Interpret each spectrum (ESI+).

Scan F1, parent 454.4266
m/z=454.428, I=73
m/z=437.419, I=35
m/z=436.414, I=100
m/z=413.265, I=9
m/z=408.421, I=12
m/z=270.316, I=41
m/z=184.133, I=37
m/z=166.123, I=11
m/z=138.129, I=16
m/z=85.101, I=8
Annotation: Ion formula probably C28H56NO3+. A better scan would help confirm this. Elutes at 500 s.

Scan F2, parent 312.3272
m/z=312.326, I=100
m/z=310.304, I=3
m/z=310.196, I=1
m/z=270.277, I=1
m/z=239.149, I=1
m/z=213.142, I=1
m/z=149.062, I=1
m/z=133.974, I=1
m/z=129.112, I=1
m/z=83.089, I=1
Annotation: Ion formula probably C20H42NO+. Elutes at 500 s.

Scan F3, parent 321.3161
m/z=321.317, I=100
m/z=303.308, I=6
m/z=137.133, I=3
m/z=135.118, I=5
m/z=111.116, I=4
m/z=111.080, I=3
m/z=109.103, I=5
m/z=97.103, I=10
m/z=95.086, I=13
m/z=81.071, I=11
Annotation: Composition C22H41O+; not identified further. A better scan would help confirm this. Elutes at 501 s.
Annotated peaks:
  m/z 321.317 C22H41O+ precursor
  m/z 303.308 C22H39+
  m/z 137.133 C10H17+
  m/z 135.118 C10H15+
  m/z 111.080 C7H11O+
  m/z 95.086 C7H11+
  m/z 81.071 C6H9+

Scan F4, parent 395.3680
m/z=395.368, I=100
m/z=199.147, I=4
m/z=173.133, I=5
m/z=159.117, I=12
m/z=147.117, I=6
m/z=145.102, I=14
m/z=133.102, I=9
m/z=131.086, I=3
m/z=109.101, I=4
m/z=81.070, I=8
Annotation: Ion formula probably C29H47+. Elutes at 503 s.
Chance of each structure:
  Ikshusterol, CCC(CCC(C)C1CCC2C3C(O)C=C4CC(O)CCC4(C)C3CCC12C)C(C)C as [M+H-2H2O]+: 0.19
  Stigmast-4-ene-3,6-diol, CCC(CCC(C)C1CCC2C3CC(O)C4=CC(O)CCC4(C)C3CCC12C)C(C)C as [M+H-2H2O]+: 0.04
  CCC(CCC(C)C1CCC2C3C=CC4=CC=CCC4(C)C3CCC12C)C(C)C as [M+H]+: 0.04
  something else: 0.73
Annotated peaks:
  m/z 395.368 C29H47+ precursor
  m/z 173.133 C13H17+
  m/z 159.117 C12H15+
  m/z 147.117 C11H15+
  m/z 145.102 C11H13+
  m/z 133.102 C10H13+
  m/z 131.086 C10H11+
  m/z 109.101 C8H13+
  m/z 81.070 C6H9+

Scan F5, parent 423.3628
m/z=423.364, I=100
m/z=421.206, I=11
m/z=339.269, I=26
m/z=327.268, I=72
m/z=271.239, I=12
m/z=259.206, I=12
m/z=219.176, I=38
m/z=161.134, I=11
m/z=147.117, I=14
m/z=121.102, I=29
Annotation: Ion C30H47O+, likely [M+H]+ of C30H46O; structure open. Elutes at 503 s.
Annotated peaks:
  m/z 423.364 C30H47O+ precursor
  m/z 339.269 C24H35O+
  m/z 327.268 C23H35O+
  m/z 259.206 C18H27O+
  m/z 219.176 C15H23O+
  m/z 161.134 C12H17+
  m/z 147.117 C11H15+
  m/z 121.102 C9H13+

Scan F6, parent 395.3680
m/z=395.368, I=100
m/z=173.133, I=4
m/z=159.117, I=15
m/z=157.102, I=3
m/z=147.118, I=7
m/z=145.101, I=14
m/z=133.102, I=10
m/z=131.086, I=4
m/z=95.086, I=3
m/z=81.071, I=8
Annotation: Ion formula probably C29H47+. Class: Steroids and steroid derivatives. Elutes at 504 s.
Chance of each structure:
  Ikshusterol, CCC(CCC(C)C1CCC2C3C(O)C=C4CC(O)CCC4(C)C3CCC12C)C(C)C as [M+H-2H2O]+: 0.19
  Stigmast-4-ene-3,6-diol, CCC(CCC(C)C1CCC2C3CC(O)C4=CC(O)CCC4(C)C3CCC12C)C(C)C as [M+H-2H2O]+: 0.04
  CCC(CCC(C)C1CCC2C3C=CC4=CC=CCC4(C)C3CCC12C)C(C)C as [M+H]+: 0.04
  something else: 0.73
Annotated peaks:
  m/z 395.368 C29H47+ precursor
  m/z 173.133 C13H17+
  m/z 159.117 C12H15+
  m/z 157.102 C12H13+
  m/z 147.118 C11H15+
  m/z 145.101 C11H13+
  m/z 133.102 C10H13+
  m/z 131.086 C10H11+
  m/z 95.086 C7H11+
  m/z 81.071 C6H9+

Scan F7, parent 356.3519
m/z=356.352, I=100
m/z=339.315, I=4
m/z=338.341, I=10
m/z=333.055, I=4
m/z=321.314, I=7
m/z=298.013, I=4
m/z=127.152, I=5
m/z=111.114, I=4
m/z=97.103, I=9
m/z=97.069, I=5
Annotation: Ion formula probably C22H46NO2+. Elutes at 504 s.

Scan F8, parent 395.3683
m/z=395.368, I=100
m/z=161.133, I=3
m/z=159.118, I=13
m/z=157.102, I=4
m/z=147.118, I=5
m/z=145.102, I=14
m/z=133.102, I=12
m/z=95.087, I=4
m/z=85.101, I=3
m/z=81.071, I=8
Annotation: Ion formula probably C29H47+. Elutes at 505 s.
Chance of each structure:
  Ikshusterol, CCC(CCC(C)C1CCC2C3C(O)C=C4CC(O)CCC4(C)C3CCC12C)C(C)C as [M+H-2H2O]+: 0.19
  Stigmast-4-ene-3,6-diol, CCC(CCC(C)C1CCC2C3CC(O)C4=CC(O)CCC4(C)C3CCC12C)C(C)C as [M+H-2H2O]+: 0.04
  CCC(CCC(C)C1CCC2C3C=CC4=CC=CCC4(C)C3CCC12C)C(C)C as [M+H]+: 0.04
  something else: 0.73
Annotated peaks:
  m/z 395.368 C29H47+ precursor
  m/z 161.133 C12H17+
  m/z 159.118 C12H15+
  m/z 157.102 C12H13+
  m/z 147.118 C11H15+
  m/z 145.102 C11H13+
  m/z 133.102 C10H13+
  m/z 85.101 C6H13+
  m/z 81.071 C6H9+

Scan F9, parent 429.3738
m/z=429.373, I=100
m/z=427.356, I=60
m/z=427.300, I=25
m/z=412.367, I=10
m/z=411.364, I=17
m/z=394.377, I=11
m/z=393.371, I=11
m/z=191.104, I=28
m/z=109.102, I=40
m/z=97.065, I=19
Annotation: Ion formula probably C29H49O2+. Elutes at 505 s.

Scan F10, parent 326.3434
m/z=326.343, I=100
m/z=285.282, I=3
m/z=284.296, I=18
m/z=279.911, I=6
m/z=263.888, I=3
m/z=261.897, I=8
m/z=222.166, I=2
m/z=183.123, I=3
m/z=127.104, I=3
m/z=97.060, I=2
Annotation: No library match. No confident formula. Elutes at 506 s.

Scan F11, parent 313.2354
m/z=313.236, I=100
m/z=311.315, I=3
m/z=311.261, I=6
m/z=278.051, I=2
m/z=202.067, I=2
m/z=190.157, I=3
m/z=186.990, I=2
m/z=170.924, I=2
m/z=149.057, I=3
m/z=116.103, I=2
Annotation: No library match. No confident formula. Elutes at 506 s.

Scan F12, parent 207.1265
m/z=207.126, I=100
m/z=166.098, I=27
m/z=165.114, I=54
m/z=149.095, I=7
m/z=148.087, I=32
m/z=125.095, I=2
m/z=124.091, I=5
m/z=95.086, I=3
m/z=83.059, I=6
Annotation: Ion formula probably C10H15N4O+. Elutes at 507 s.
Annotated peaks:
  m/z 207.126 C10H15N4O+ precursor
  m/z 166.098 C8H12N3O+
  m/z 165.114 C8H13N4+
  m/z 149.095 C8H11N3+•
  m/z 148.087 C8H10N3+
  m/z 95.086 C7H11+

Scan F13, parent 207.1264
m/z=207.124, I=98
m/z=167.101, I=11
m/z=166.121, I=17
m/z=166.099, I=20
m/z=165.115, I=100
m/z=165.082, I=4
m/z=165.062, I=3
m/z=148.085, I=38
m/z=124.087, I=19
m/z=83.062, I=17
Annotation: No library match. No confident formula. Precursor loses C2H2O to 165.115. Elutes at 508 s.

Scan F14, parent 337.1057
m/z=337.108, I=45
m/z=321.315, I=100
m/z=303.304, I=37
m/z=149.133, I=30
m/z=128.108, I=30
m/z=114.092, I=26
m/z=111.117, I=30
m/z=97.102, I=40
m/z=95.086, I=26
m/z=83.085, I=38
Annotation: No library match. No confident formula. Low-mass fragments fit 149.133 C11H17+, 128.108 C7H14NO+, 114.092 C6H12NO+, 111.117 C8H15+, 97.102 C7H13+, 95.086 C7H11+, 83.085 C6H11+. Elutes at 509 s.

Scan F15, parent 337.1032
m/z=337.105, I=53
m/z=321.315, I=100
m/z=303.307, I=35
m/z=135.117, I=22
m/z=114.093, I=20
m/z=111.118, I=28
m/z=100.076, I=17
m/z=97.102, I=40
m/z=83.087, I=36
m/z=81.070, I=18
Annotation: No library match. No confident formula. Low-mass fragments fit 135.117 C10H15+, 114.093 C6H12NO+, 111.118 C8H15+, 97.102 C7H13+, 83.087 C6H11+, 81.070 C6H9+. Elutes at 511 s.

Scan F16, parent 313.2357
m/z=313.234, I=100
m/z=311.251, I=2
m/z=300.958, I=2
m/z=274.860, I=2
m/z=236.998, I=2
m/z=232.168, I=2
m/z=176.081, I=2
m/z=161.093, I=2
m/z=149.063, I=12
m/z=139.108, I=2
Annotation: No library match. No confident formula. Elutes at 511 s.

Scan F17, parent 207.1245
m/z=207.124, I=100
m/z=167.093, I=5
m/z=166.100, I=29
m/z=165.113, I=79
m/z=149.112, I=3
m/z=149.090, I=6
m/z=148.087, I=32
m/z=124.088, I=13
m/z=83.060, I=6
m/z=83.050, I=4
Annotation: Ion formula probably C10H15N4O+. A better scan would help confirm this. Elutes at 512 s.

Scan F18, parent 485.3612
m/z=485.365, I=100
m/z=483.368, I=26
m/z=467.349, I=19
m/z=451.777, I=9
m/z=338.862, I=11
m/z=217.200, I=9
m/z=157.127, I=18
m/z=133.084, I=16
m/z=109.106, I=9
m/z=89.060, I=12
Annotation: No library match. No confident formula. Low-mass fragments fit 89.060 C4H9O2+. Commonly read as 89.060 (polyethylene glycol unit), though other structures fit. Elutes at 513 s.

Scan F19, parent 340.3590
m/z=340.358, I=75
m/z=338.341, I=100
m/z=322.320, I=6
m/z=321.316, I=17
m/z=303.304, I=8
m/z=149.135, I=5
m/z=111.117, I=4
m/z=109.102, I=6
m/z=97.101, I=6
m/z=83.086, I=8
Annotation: Composition C22H46NO+; not identified further. Elutes at 514 s.

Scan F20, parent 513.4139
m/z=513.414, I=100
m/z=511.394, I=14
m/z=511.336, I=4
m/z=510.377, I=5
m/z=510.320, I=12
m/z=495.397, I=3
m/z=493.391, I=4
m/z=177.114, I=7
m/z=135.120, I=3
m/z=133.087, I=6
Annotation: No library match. No confident formula. Low-mass fragments fit 133.087 C6H13O3+. Commonly read as 133.087 (polyethylene glycol unit), though other structures fit. Elutes at 514 s.

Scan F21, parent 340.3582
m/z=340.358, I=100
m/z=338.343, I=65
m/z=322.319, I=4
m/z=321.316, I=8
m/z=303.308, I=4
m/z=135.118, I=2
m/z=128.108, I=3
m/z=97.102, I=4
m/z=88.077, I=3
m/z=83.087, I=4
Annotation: Composition C22H46NO+; not identified further. Elutes at 515 s.

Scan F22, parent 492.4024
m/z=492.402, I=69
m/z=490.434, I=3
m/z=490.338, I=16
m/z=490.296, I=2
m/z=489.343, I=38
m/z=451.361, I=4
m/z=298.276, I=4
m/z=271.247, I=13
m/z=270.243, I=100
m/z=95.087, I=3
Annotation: Tentatively 2-[dodecanoyl(2-hydroxyethyl)amino]ethyl dodecanoate, CCCCCCCCCCCC(=O)OCCN(CCO)C(=O)CCCCCCCCCCC or a related isomer (C28H55NO4, [M+Na]+). This ion alone may not settle the call. Elutes at 515 s.
Annotated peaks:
  m/z 492.402 C28H55NNaO4+ precursor
  m/z 270.243 C16H32NO2+

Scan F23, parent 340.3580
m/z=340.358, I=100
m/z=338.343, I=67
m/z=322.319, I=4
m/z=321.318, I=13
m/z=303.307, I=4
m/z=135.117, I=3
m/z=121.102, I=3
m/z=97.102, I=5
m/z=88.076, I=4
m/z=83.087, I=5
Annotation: Composition C22H46NO+; not identified further. Elutes at 516 s.

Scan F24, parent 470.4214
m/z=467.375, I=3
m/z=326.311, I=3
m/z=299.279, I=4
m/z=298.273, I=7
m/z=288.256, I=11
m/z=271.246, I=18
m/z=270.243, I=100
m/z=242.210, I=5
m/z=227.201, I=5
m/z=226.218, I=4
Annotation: Tentatively 2-[dodecanoyl(2-hydroxyethyl)amino]ethyl dodecanoate, CCCCCCCCCCCC(=O)OCCN(CCO)C(=O)CCCCCCCCCCC or a related isomer (C28H55NO4, [M+H]+). A better scan would help confirm this. Elutes at 516 s.
Chance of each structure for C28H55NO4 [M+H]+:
  2-[dodecanoyl(2-hydroxyethyl)amino]ethyl dodecanoate, CCCCCCCCCCCC(=O)OCCN(CCO)C(=O)CCCCCCCCCCC: 0.62
  something else: 0.38
Annotated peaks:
  m/z 288.256 C16H34NO3+
  m/z 270.243 C16H32NO2+
  m/z 227.201 C14H27O2+

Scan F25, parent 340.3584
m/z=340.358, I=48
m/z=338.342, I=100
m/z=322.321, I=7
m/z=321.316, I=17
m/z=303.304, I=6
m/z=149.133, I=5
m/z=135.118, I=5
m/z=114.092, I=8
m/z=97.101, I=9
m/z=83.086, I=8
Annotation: Composition C22H46NO+; not identified further. Elutes at 517 s.

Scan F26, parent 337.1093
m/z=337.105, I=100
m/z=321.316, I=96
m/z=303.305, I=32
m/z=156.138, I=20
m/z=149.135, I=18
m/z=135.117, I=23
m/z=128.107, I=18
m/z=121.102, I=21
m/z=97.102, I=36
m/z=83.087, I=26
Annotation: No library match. No confident formula. Low-mass fragments fit 135.117 C10H15+, 121.102 C9H13+, 97.102 C7H13+. Elutes at 517 s.

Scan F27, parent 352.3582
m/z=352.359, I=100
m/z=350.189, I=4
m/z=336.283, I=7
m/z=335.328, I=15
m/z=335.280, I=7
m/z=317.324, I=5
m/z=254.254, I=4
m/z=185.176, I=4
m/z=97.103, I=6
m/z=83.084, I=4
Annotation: Composition C23H46NO+; not identified further. A better scan would help confirm this. Elutes at 518 s.

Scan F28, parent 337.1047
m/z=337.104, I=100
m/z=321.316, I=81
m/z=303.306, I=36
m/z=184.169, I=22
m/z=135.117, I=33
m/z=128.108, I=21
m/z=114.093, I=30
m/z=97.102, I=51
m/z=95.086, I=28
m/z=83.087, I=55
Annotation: Ion formula probably C18H18NaO5+. The call may need more than this one scan. Elutes at 518 s.

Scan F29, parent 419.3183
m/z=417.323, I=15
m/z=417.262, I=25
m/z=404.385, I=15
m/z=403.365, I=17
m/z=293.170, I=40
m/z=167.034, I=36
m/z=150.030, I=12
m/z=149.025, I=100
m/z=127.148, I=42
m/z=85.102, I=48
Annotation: Ion formula probably C26H43O4+. Elutes at 519 s.
Annotated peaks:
  m/z 167.034 C8H7O4+
  m/z 149.025 C8H5O3+
  m/z 127.148 C9H19+
  m/z 85.102 C6H13+

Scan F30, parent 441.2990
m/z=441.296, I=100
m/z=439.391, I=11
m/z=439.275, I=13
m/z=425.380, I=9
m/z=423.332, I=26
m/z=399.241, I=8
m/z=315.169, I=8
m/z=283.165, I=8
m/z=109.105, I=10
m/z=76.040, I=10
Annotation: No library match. No confident formula. Low-mass fragments fit 76.040 C2H6NO2+. Elutes at 519 s.

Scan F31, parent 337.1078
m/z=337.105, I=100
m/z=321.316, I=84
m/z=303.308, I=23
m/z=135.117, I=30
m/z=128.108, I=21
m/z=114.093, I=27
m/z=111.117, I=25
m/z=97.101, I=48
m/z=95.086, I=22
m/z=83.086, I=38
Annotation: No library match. No confident formula. Low-mass fragments fit 135.117 C10H15+, 111.117 C8H15+, 97.101 C7H13+, 95.086 C7H11+, 83.086 C6H11+. Elutes at 519 s.

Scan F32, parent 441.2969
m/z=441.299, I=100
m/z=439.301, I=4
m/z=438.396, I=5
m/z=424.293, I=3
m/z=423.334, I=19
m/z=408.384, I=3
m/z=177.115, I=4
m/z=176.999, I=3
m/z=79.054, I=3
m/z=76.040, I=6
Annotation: Composition C26H42NaO4+; not identified further. This ion alone may not settle the call. Elutes at 519 s.

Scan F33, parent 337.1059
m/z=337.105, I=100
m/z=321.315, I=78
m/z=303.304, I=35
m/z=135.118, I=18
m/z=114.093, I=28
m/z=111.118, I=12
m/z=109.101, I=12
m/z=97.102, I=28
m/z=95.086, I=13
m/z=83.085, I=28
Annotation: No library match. No confident formula. Low-mass fragments fit 135.118 C10H15+, 114.093 C6H12NO+, 111.118 C8H15+, 109.101 C8H13+, 97.102 C7H13+, 95.086 C7H11+, 83.085 C6H11+. Elutes at 520 s.

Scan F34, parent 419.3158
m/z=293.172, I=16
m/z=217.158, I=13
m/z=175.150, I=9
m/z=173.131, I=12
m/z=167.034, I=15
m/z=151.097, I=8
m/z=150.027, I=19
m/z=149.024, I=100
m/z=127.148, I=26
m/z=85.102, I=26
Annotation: Ion C26H43O4+, likely [M+H]+ of C26H42O4; structure open. Elutes at 520 s.
Annotated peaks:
  m/z 175.150 C13H19+
  m/z 151.097 C6H15O4+
  m/z 149.024 C8H5O3+
  m/z 85.102 C6H13+

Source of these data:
Acquired on: maXis
Study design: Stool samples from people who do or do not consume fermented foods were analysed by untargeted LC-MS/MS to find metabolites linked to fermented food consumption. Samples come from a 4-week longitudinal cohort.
Run type: blank
Project: Danone fermentation study
Keywords: fecal, fermentation, fermented foods
